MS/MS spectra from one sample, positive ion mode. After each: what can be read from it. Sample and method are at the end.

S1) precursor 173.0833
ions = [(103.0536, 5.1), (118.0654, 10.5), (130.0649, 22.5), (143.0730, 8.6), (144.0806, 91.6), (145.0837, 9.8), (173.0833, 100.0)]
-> Small ions: 144.0806 C10H10N+, 130.0649 C9H8N+, 118.0654 C8H8N+, 103.0536 C8H7+. Possible markers: 130.0649 (indole methylene). RT = 10.4 min

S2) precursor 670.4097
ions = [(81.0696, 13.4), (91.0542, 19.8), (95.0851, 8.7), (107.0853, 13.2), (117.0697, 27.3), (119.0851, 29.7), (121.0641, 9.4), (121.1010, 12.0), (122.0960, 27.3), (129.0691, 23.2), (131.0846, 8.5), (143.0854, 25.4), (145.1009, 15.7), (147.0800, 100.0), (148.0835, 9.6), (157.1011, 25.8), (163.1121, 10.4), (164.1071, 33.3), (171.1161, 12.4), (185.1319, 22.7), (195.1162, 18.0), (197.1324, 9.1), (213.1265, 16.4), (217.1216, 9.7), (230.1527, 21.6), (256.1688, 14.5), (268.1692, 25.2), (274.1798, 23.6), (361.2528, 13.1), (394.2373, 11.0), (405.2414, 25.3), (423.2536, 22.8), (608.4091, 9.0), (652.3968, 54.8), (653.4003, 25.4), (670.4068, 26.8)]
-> Formula candidates: C42H56NO6+ 0.65; C35H61NO9P+ 0.32. Assuming C42H56NO6+: peaks explained: 652.3968 C42H54NO5+, 608.4091 C41H54NO3+, 423.2536 C27H35O4+, 405.2414 C27H33O3+, 394.2373 C25H32NO3+, 361.2528 C26H33O+, 274.1798 C17H24NO2+, 268.1692 C18H22NO+, 256.1688 C17H22NO+, 230.1527 C15H20NO+, 217.1216 C14H17O2+, 213.1265 C15H17O+, 197.1324 C15H17+, 195.1162 C15H15+, 185.1319 C14H17+, 171.1161 C13H15+, 164.1071 C10H14NO+, 163.1121 C11H15O+, 157.1011 C12H13+, 147.0800 C10H11O+, 145.1009 C11H13+, 143.0854 C11H11+, 131.0846 C10H11+, 129.0691 C10H9+, 122.0960 C8H12N+, 121.1010 C9H13+, 121.0641 C8H9O+, 119.0851 C9H11+, 117.0697 C9H9+, 107.0853 C8H11+, 95.0851 C7H11+, 91.0542 C7H7+, 81.0696 C6H9+. RT = 11.3 min

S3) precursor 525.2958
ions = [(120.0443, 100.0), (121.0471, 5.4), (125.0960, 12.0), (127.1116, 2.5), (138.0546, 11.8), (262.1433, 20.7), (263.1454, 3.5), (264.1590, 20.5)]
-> Formula candidates: C30H41N2O6+ 0.59. Assuming C30H41N2O6+: assigned ions: 264.1590 C15H22NO3+, 262.1433 C15H20NO3+, 138.0546 C7H8NO2+, 125.0960 C8H13O+, 120.0443 C7H6NO+. RT = 10.3 min

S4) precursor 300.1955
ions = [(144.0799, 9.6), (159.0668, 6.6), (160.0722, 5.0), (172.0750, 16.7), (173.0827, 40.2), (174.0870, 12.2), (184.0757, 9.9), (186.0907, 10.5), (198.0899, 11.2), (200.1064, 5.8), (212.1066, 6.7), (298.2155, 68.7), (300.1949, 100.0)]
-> Ion C19H26NO2+, likely [M+H]+ of C19H25NO2; structure open. RT = 11.2 min

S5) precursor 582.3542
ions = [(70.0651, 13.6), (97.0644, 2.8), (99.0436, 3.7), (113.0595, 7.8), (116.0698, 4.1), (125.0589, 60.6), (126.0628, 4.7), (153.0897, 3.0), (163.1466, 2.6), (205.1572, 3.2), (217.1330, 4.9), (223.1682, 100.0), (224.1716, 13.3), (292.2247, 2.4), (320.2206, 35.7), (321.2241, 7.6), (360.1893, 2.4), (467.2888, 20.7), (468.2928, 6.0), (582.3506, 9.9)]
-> Ion C33H48N3O6+, likely [M+H]+ of C33H47N3O6; structure open. (p = 0.71). RT = 11.3 min.
Peak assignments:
- 70.0651: C4H8N+
- 113.0595: C6H9O2+
- 116.0698: C5H10NO2+
- 125.0589: C7H9O2+
- 217.1330: C13H17N2O+
- 223.1682: C14H23O2+
- 320.2206: C19H30NO3+
- 467.2888: C28H39N2O4+
- 582.3506: C33H48N3O6+ (precursor)

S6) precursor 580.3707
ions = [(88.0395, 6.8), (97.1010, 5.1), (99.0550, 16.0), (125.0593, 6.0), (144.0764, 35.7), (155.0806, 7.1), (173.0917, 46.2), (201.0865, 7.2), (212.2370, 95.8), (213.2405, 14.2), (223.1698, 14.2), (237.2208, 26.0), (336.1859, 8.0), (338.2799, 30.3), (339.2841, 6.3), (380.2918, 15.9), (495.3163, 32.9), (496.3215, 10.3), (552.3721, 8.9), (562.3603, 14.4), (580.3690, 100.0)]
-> Neutral losses: H2O to 562.3603. Small ions: 173.0917 C7H13N2O3+, 144.0764 C5H10N3O2+, 99.0550 C4H7N2O+, 97.1010 C7H13+, 88.0395 C3H6NO2+. RT = 11.2 min

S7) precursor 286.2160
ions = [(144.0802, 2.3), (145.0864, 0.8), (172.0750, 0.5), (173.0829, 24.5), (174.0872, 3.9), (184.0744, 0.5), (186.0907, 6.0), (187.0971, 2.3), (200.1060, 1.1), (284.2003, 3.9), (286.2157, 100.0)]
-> [M+H]+ of C19H27NO, probably HMNQ, CCCCCCCCCc1[nH]c2ccccc2c(=O)c1C. (p = 0.81). RT = 11.0 min.
Ranked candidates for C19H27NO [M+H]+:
- HMNQ, CCCCCCCCCc1[nH]c2ccccc2c(=O)c1C, p=81%
- none of these, p=19%
Peak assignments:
- 144.0802: C10H10N+
- 173.0829: C11H11NO+•
- 186.0907: C12H12NO+ from *CCc1[nH]c2ccccc2c(=O)c1C
- 200.1060: C13H14NO+ from *CCCc1[nH]c2ccccc2c(=O)c1C
- 286.2157: C19H28NO+ (precursor)

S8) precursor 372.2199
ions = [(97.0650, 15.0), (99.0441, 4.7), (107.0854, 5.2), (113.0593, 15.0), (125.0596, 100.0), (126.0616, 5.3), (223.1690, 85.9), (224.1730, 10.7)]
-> Formula candidates: C19H34NO4S+ 0.90. Top candidate: [M+H]+ of C19H33NO4S. Assuming C19H34NO4S+: fragment formulas: 223.1690 C14H23O2+, 125.0596 C7H9O2+, 113.0593 C6H9O2+, 107.0854 C8H11+, 99.0441 C5H7O2+, 97.0650 C6H9O+. RT = 10.9 min

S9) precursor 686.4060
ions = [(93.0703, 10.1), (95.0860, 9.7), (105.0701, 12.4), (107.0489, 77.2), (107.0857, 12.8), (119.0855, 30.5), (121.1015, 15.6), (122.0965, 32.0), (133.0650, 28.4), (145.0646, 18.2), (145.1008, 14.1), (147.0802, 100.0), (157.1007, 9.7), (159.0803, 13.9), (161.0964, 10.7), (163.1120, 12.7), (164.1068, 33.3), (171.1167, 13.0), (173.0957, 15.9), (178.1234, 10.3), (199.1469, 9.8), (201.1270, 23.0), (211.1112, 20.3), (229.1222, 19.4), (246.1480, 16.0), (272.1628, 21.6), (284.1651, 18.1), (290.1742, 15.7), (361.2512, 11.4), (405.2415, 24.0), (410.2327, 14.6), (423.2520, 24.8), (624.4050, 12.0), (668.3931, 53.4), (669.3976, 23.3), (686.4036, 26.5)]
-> Small ions: 171.1167 C13H15+, 164.1068 C10H14NO+, 163.1120 C11H15O+, 157.1007 C12H13+, 145.1008 C11H13+, 122.0965 C8H12N+, 121.1015 C9H13+, 119.0855 C9H11+, 107.0857 C8H11+, 107.0489 C7H7O+, 105.0701 C8H9+, 95.0860 C7H11+, 93.0703 C7H9+. Formula candidates: C42H56NO7+ 0.46. RT = 10.4 min

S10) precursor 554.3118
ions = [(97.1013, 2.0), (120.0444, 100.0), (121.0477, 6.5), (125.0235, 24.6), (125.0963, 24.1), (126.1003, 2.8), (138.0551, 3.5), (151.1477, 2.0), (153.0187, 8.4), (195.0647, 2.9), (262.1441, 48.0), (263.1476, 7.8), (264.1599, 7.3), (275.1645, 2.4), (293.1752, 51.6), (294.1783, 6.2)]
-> Small ions: 125.0963 C8H13O+, 125.0235 C6H5O3+. RT = 10.3 min

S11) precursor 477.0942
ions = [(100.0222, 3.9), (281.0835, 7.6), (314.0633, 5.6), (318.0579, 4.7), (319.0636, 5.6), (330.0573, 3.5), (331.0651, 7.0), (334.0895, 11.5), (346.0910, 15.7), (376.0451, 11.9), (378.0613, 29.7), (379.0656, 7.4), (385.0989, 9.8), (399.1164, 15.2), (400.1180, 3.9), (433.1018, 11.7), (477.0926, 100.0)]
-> Tentative composition C25H21N2O4S2+. (p = 0.58). RT = 10.7 min.
Peak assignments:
- 100.0222: C4H6NS+
- 314.0633: C20H12NOS+
- 318.0579: C19H12NO2S+
- 330.0573: C20H12NO2S+
- 331.0651: C20H13NO2S+•
- 334.0895: C20H16NO2S+
- 346.0910: C21H16NO2S+
- 376.0451: C21H14NO2S2+
- 378.0613: C21H16NO2S2+ (loss of C4H5NO2)
- 385.0989: C23H17N2O2S+ (loss of C2H4O2S)
- 399.1164: C24H19N2O2S+ (loss of CH2O2S)
- 433.1018: C24H21N2O2S2+ (loss of CO2)
- 477.0926: C25H21N2O4S2+ (precursor)

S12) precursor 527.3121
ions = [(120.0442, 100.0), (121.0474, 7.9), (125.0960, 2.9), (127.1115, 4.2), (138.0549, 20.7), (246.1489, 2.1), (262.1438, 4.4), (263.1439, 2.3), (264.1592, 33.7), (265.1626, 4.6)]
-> Tentative composition C30H43N2O6+. (p = 0.81). RT = 10.4 min.
Ranked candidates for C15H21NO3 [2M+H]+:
- N-octanoylanthranilic acid, CCCCCCCC(=O)Nc1ccccc1C(=O)O, p=26%
- octanoyl 2-aminobenzoate, CCCCCCCC(=O)OC(=O)c1ccccc1N, p=5%
- none of these, p=69%
Peak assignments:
- 120.0442: C7H6NO+
- 127.1115: C8H15O+
- 138.0549: C7H8NO2+
- 262.1438: C15H20NO3+
- 264.1592: C15H22NO3+

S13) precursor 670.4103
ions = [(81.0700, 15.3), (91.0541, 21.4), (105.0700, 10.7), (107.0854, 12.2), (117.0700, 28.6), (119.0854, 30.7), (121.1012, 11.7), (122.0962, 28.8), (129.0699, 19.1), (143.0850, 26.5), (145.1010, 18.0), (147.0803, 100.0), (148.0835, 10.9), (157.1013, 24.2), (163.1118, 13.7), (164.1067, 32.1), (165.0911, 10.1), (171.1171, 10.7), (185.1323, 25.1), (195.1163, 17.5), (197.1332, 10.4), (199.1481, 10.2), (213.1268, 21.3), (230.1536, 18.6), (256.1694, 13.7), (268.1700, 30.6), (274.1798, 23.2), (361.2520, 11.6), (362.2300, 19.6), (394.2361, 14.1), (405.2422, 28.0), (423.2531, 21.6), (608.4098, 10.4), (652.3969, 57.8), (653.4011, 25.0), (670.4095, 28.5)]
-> Formula candidates: C42H56NO6+ 0.71; C35H61NO9P+ 0.27. Assuming C42H56NO6+: main product ions: 652.3969 C42H54NO5+, 608.4098 C41H54NO3+, 423.2531 C27H35O4+, 405.2422 C27H33O3+, 394.2361 C25H32NO3+, 361.2520 C26H33O+, 274.1798 C17H24NO2+, 268.1700 C18H22NO+, 256.1694 C17H22NO+, 230.1536 C15H20NO+, 213.1268 C15H17O+, 199.1481 C15H19+, 197.1332 C15H17+, 195.1163 C15H15+, 185.1323 C14H17+, 171.1171 C13H15+, 165.0911 C10H13O2+, 164.1067 C10H14NO+, 163.1118 C11H15O+, 157.1013 C12H13+, 147.0803 C10H11O+, 145.1010 C11H13+, 143.0850 C11H11+, 129.0699 C10H9+, 122.0962 C8H12N+, 121.1012 C9H13+, 119.0854 C9H11+, 117.0700 C9H9+, 107.0854 C8H11+, 105.0700 C8H9+, 91.0541 C7H7+, 81.0700 C6H9+. RT = 10.8 min

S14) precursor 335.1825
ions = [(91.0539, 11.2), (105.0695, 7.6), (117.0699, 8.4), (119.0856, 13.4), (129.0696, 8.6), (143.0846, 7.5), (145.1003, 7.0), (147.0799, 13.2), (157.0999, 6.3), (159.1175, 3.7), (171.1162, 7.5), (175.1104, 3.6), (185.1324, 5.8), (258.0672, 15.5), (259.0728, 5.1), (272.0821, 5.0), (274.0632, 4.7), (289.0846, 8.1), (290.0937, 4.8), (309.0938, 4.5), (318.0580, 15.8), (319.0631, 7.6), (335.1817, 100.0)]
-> Tentative composition C17H28NaO5+. Another ion of the same compound would help confirm this. (p = 0.83). RT = 11.2 min.
Peak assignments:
- 91.0539: C7H7+
- 105.0695: C8H9+
- 117.0699: C9H9+
- 119.0856: C9H11+
- 129.0696: C10H9+
- 143.0846: C11H11+
- 145.1003: C11H13+
- 147.0799: C10H11O+
- 159.1175: C12H15+
- 171.1162: C13H15+
- 185.1324: C14H17+
- 335.1817: C17H28NaO5+ (precursor)

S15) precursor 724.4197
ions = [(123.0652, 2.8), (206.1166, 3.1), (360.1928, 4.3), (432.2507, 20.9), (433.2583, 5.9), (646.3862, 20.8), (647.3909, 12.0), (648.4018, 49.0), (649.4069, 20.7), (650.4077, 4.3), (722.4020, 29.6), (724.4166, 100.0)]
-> Formula candidates: C45H58NO7+ 0.33. RT = 10.3 min

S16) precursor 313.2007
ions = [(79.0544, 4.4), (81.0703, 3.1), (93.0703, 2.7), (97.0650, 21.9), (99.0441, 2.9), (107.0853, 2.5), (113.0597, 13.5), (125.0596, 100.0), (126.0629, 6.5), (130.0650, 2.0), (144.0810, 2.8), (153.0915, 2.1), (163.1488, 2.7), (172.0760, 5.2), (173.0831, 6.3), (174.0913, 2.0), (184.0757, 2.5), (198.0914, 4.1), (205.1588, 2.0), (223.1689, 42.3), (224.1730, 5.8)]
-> Ion C17H29O5+, likely [M+H]+ of C17H28O5; structure open. (p = 0.72). RT = 11.1 min.
Peak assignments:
- 79.0544: C6H7+
- 97.0650: C6H9O+
- 113.0597: C6H9O2+
- 125.0596: C7H9O2+
- 223.1689: C14H23O2+ (loss of C3H6O3)

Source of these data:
Source: Burkholderia
MS platform: impact
Strain: Burkholderia multivorans CF-1
Medium: LB
Time: 24 h
Extract: solid-phase extraction
Study: Burkholderia trimethoprim LB
